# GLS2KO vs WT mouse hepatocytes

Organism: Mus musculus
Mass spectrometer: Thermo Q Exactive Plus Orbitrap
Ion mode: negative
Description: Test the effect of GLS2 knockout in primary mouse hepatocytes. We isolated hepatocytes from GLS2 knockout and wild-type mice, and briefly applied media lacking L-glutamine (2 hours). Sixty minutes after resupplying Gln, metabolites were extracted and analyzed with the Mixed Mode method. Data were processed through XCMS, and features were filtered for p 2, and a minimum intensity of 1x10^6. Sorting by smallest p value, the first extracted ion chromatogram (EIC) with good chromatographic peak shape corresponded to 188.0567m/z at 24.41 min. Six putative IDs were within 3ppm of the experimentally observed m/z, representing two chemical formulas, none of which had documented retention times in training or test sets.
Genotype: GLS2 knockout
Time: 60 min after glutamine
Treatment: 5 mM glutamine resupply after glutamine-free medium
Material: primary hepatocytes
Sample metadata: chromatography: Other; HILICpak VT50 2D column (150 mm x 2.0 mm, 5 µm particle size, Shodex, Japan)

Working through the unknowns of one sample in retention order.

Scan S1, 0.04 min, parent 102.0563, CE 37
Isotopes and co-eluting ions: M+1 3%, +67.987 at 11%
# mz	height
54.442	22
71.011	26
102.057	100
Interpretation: The ion is C4H8NO2-. A better scan would help confirm this.

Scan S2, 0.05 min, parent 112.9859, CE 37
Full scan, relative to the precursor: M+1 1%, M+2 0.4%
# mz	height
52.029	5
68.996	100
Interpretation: Neutral losses: CO2 to 68.996. Tentatively Trifluoroacetic acid, O=C(O)C(F)(F)F (C2HF3O2, [M-H]-). Likely class: Carboxylic acids and derivatives. A better scan would help confirm this. Confidence 0.55.
Ranked candidates for C2HF3O2 [M-H]-: 0.55 Trifluoroacetic acid, O=C(O)C(F)(F)F | 0.10 2,2-difluoro-2-hydroxyacetyl fluoride, O=C(F)C(O)(F)F | 0.04 3,3,4-trifluorodioxetane, FC1OOC1(F)F | 0.31 something else

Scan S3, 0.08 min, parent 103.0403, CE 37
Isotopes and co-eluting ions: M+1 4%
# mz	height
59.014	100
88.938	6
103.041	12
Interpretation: The ion is C4H7O3-. A better scan would help confirm this. Confidence 0.98.
